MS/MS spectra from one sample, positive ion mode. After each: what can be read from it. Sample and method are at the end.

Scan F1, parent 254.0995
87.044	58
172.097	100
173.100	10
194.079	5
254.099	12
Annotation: [M+Na]+ of C10H17NO5; best candidate, uncertain: 2-[acetyl(2-acetyloxyethyl)amino]ethyl acetate, CC(=O)OCCN(CCOC(C)=O)C(C)=O. Likely class: Carboxylic acids and derivatives. (p = 0.65). Observed at 6.2 min.
Peak assignments: 87.044 = C4H7O2+ (C6H10NNaO3 lost); 172.097 = C8H14NO3+ (C2H3NaO2 lost); 194.079 = C8H13NNaO3+ (C2H4O2 lost); 254.099 = C10H17NNaO5+ (precursor)
Ranked candidates for C10H17NO5 [M+Na]+: 2-[acetyl(2-acetyloxyethyl)amino]ethyl acetate, CC(=O)OCCN(CCOC(C)=O)C(C)=O 0.65; something else 0.35

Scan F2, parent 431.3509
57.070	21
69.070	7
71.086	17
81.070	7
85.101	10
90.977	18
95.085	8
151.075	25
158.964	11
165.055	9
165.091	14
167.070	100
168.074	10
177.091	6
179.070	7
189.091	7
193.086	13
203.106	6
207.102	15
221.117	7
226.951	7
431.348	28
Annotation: Likely formula C28H46O3 ([M+H]+, ion C28H47O3+). (p = 0.75). Observed at 6.3 min.
Peak assignments: 57.070 = C4H9+; 69.070 = C5H9+; 71.086 = C5H11+; 81.070 = C6H9+; 85.101 = C6H13+; 95.085 = C7H11+; 151.075 = C9H11O2+; 165.055 = C9H9O3+; 165.091 = C10H13O2+; 167.070 = C9H11O3+; 177.091 = C11H13O2+; 179.070 = C10H11O3+; 189.091 = C12H13O2+; 193.086 = C11H13O3+; 203.106 = C13H15O2+; 207.102 = C12H15O3+; 221.117 = C13H17O3+; 431.348 = C28H47O3+ (precursor)
Ranked candidates for C28H46O3 [M+H]+: CC(=CCC1=C(O)C(C)=C(C)C(=O)C1=O)CCCC(C)CCCC(C)CCCC(C)C 0.25; CC1=C(C)C2=C(CCC(C)(CCCC(C)CCCC(C)CCCC(C)C)O2)C(=O)C1=O 0.19; 2-hexadecyl-2,7,8-trimethyl-3,4-dihydrochromene-5,6-dione, CCCCCCCCCCCCCCCCC1(C)CCC2=C(O1)C(C)=C(C)C(=O)C2=O 0.03; something else 0.53

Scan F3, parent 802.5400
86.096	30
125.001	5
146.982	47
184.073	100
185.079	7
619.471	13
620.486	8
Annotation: Best ion formula, uncertain: C44H78NNaO8P+. Likely class: Glycerophospholipids. (p = 0.87). Observed at 6.2 min.
Peak assignments: 86.096 = C5H12N+; 146.982 = C2H5NaO4P+

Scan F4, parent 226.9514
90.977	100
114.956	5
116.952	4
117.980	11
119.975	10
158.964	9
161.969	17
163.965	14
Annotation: Reads as inorganic or metal-containing ion. (p = 0.80). Observed at 6.2 min.

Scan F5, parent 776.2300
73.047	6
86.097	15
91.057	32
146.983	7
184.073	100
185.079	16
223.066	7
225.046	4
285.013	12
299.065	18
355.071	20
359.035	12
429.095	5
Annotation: Reads as siloxane background ion. (p = 0.95). Observed at 6.2 min.

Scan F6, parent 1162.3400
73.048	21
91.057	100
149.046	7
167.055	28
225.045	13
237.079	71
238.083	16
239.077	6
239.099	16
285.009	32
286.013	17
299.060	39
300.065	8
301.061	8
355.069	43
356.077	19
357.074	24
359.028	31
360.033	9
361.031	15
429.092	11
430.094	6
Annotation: Reads as siloxane background ion. (p = 0.95). Observed at 6.3 min.

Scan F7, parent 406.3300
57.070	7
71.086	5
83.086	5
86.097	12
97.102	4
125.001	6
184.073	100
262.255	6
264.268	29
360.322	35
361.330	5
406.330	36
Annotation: Low-mass fragments fit 86.097 C5H12N+, 83.086 C6H11+, 71.086 C5H11+, 57.070 C4H9+. Observed at 6.1 min.

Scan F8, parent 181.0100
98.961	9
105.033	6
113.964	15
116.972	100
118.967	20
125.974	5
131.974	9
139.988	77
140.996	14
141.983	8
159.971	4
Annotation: Reads as inorganic or metal-containing ion. A better scan would help confirm this. (p = 0.65). Observed at 6.2 min.

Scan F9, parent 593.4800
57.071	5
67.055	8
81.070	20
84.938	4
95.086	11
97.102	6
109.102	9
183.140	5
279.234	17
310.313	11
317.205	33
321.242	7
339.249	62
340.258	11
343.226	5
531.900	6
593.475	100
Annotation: Low-mass fragments fit 109.102 C8H13+, 97.102 C7H13+, 95.086 C7H11+, 81.070 C6H9+, 67.055 C5H7+, 57.071 C4H9+. Observed at 6.3 min.

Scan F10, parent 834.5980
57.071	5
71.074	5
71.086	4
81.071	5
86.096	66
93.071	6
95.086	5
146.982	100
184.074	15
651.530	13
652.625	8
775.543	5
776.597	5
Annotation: Likely formula C46H86NO8P ([M+Na]+, ion C46H86NNaO8P+). Likely class: Glycerophospholipids. (p = 0.81). Observed at 6.1 min.
Peak assignments: 57.071 = C4H9+; 71.086 = C5H11+; 81.071 = C6H9+; 86.096 = C5H12N+; 93.071 = C7H9+; 95.086 = C7H11+; 146.982 = C2H5NaO4P+; 652.625 = C41H82NO4+ (C5H4NaO4P lost)

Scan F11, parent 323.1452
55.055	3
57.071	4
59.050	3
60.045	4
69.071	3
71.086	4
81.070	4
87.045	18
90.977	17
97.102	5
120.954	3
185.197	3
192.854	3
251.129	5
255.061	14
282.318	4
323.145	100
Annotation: Low-mass fragments fit 97.102 C7H13+, 87.045 C4H7O2+, 81.070 C6H9+, 71.086 C5H11+, 69.071 C5H9+, 60.045 C2H6NO+, 59.050 C3H7O+, 57.071 C4H9+, 55.055 C4H7+. Observed at 6.2 min.

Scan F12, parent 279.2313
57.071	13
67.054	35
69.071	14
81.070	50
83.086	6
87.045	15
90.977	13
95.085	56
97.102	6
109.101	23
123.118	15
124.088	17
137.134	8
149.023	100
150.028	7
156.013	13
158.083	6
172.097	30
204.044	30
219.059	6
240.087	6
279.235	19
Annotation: Ion formula C18H31O2+; adduct and structure open. (p = 1.00). Observed at 6.2 min.
Peak assignments: 57.071 = C4H9+; 67.054 = C5H7+; 69.071 = C5H9+; 81.070 = C6H9+ (C12H22O2 lost); 83.086 = C6H11+ (C12H20O2 lost); 87.045 = C4H7O2+ (C14H24 lost); 95.085 = C7H11+ (C11H20O2 lost); 97.102 = C7H13+ (C11H18O2 lost); 109.101 = C8H13+ (C10H18O2 lost)

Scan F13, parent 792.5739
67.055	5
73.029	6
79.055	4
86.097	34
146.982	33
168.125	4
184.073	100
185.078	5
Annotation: Best ion formula, uncertain: C42H83NO10P+. (p = 0.50). Observed at 6.2 min.
Peak assignments: 67.055 = C5H7+; 73.029 = C3H5O2+; 79.055 = C6H7+; 86.097 = C5H12N+; 184.073 = C5H15NO4P+

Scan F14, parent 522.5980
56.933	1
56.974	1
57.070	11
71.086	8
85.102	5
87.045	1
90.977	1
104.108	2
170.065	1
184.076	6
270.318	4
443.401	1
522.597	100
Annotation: Low-mass fragments fit 104.108 C5H14NO+, 87.045 C4H7O2+, 85.102 C6H13+, 71.086 C5H11+, 57.070 C4H9+. Commonly read as 104.108 (choline), though other structures fit. Observed at 6.3 min.

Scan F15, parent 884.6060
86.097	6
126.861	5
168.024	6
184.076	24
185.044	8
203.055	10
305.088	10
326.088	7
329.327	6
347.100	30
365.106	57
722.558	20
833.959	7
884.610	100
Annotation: Losses from the precursor: C6H10O5 to 722.558. Low-mass fragments fit 86.097 C5H12N+. Observed at 6.2 min.

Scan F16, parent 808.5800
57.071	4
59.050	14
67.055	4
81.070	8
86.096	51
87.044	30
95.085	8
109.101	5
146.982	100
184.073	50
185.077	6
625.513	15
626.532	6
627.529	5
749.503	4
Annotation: Tentatively the lipid PC 36:2 (C44H84NO8P, [M+Na]+). A better scan would help confirm this. (p = 0.60). Observed at 6.3 min.
Peak assignments: 57.071 = C4H9+; 59.050 = C3H7O+; 67.055 = C5H7+; 81.070 = C6H9+; 86.096 = C5H12N+; 87.044 = C4H7O2+; 95.085 = C7H11+; 109.101 = C8H13+; 146.982 = C2H5NaO4P+

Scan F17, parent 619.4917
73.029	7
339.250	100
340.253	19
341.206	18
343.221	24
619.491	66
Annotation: Best ion formula, uncertain: C38H67O6+. This ion alone may not settle the call. Observed at 6.2 min.

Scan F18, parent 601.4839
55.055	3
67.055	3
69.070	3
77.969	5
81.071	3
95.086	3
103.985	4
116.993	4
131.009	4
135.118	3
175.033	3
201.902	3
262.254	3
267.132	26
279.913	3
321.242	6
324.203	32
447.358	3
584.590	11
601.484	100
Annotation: Low-mass fragments fit 135.118 C10H15+, 95.086 C7H11+, 81.071 C6H9+, 69.070 C5H9+, 67.055 C5H7+, 55.055 C4H7+. Observed at 6.2 min.

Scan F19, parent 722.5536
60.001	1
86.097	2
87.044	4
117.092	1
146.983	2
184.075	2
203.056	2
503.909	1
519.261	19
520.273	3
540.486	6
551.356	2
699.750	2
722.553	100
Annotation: Best ion formula, uncertain: C42H76NO8+. A better scan would help confirm this. Observed at 6.3 min.

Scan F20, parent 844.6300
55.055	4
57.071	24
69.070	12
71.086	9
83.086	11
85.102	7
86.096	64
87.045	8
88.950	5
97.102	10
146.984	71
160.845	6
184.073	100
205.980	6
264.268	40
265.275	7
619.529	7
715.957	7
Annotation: Low-mass fragments fit 97.102 C7H13+, 87.045 C4H7O2+, 86.096 C5H12N+, 85.102 C6H13+, 83.086 C6H11+, 71.086 C5H11+, 69.070 C5H9+, 57.071 C4H9+. Observed at 6.2 min.

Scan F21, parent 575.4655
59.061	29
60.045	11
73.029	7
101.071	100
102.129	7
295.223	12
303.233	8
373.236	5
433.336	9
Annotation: Low-mass fragments fit 102.129 C6H16N+, 101.071 C4H9N2O+, 73.029 C3H5O2+, 60.045 C2H6NO+, 59.061 C2H7N2+. Observed at 6.3 min.

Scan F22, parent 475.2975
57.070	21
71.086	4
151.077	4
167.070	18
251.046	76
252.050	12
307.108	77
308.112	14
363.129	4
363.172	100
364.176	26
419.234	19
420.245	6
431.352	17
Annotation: Likely formula C28H43O4P ([M+H]+, ion C28H44O4P+). Likely class: Organic phosphoric acids and derivatives. (p = 0.88). Observed at 6.3 min.
Peak assignments: 57.070 = C4H9+; 71.086 = C5H11+; 251.046 = C12H12O4P+; 307.108 = C16H20O4P+ (C12H24 lost); 363.172 = C20H28O4P+ (C8H16 lost); 419.234 = C24H36O4P+ (C4H8 lost)
Ranked candidates for C28H43O4P [M+H]+: bis(2,4-ditert-butylphenyl) hydrogen phosphate, CC(C)(C)c1ccc(OP(=O)(O)Oc2ccc(C(C)(C)C)cc2C(C)(C)C)c(C(C)(C)C)c1 0.30; bis(2,6-ditert-butylphenyl) hydrogen phosphate, CC(C)(C)c1cccc(C(C)(C)C)c1OP(=O)(O)Oc1c(C(C)(C)C)cccc1C(C)(C)C 0.07; CC(C)(C)CC(C)(C)c1ccc(OP(=O)(O)Oc2ccc(C(C)(C)CC(C)(C)C)cc2)cc1 0.04; bis(3,5-ditert-butylphenyl) hydrogen phosphate, CC(C)(C)c1cc(OP(=O)(O)Oc2cc(C(C)(C)C)cc(C(C)(C)C)c2)cc(C(C)(C)C)c1 0.03; something else 0.56

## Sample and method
Organism or sample type: Homo sapiens
Acquired on: Q Exactive
Preparation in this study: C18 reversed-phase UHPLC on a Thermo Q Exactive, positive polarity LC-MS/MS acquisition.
Material: blood plasma
Method: C18 RP-UHPLC, positive mode, Q Exactive
Study: ONR HumanStudy
